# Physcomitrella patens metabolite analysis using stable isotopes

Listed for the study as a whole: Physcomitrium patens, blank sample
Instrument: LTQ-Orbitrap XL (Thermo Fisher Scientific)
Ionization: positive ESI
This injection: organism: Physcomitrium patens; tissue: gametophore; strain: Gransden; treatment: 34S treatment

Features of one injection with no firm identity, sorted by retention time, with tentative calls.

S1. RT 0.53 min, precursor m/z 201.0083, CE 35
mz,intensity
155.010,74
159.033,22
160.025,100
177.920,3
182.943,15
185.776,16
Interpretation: Likely inorganic or metal-containing ion. This scan alone may not settle the call.

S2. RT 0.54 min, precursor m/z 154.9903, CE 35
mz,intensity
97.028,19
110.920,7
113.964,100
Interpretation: Likely inorganic or metal-containing ion. This scan alone may not settle the call.

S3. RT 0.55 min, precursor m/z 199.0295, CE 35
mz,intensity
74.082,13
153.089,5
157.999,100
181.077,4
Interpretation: Likely inorganic or metal-containing ion. This scan alone may not settle the call.

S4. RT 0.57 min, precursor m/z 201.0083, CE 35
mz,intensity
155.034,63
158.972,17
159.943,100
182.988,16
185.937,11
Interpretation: Likely inorganic or metal-containing ion.

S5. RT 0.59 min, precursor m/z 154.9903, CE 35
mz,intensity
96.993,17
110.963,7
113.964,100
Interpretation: Likely inorganic or metal-containing ion. This scan alone may not settle the call.

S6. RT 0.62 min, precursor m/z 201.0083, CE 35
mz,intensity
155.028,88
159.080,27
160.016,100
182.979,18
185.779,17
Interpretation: Likely inorganic or metal-containing ion. This scan alone may not settle the call.

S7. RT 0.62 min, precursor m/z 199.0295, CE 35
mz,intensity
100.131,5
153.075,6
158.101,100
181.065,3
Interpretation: Likely inorganic or metal-containing ion. This scan alone may not settle the call.

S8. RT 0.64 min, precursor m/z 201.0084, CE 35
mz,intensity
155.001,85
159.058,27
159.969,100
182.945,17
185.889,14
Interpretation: Reads as iron adduct ion (FeC6H11NO3+).

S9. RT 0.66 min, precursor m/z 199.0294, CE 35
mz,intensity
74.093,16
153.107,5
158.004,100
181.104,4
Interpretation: Likely inorganic or metal-containing ion. This scan alone may not settle the call.

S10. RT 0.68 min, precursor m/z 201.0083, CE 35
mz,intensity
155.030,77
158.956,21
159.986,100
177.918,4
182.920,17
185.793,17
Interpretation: Likely inorganic or metal-containing ion.

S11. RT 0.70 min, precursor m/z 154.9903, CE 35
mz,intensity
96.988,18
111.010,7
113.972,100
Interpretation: Likely inorganic or metal-containing ion. This scan alone may not settle the call.

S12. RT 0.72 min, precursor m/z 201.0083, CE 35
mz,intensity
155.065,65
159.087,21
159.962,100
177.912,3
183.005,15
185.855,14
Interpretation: Likely inorganic or metal-containing ion. This scan alone may not settle the call.

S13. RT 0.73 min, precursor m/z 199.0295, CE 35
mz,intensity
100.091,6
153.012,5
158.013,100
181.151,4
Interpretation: Likely inorganic or metal-containing ion. This scan alone may not settle the call.

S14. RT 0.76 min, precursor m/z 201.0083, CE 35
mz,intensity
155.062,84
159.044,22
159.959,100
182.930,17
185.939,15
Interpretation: Likely inorganic or metal-containing ion. This scan alone may not settle the call.

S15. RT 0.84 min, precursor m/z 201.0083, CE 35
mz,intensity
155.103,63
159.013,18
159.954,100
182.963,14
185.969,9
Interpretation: Likely inorganic or metal-containing ion.

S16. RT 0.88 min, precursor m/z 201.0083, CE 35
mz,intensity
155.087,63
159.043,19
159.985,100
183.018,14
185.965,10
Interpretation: Likely inorganic or metal-containing ion. This scan alone may not settle the call. The spectrum may be mixed.

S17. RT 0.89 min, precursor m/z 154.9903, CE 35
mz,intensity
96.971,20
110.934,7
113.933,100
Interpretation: Likely inorganic or metal-containing ion. This scan alone may not settle the call.

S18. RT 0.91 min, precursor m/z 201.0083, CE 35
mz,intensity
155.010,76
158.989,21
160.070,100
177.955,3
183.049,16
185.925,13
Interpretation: Likely inorganic or metal-containing ion. This scan alone may not settle the call.

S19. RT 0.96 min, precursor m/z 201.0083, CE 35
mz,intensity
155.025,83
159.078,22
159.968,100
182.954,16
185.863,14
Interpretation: Likely inorganic or metal-containing ion. This scan alone may not settle the call.
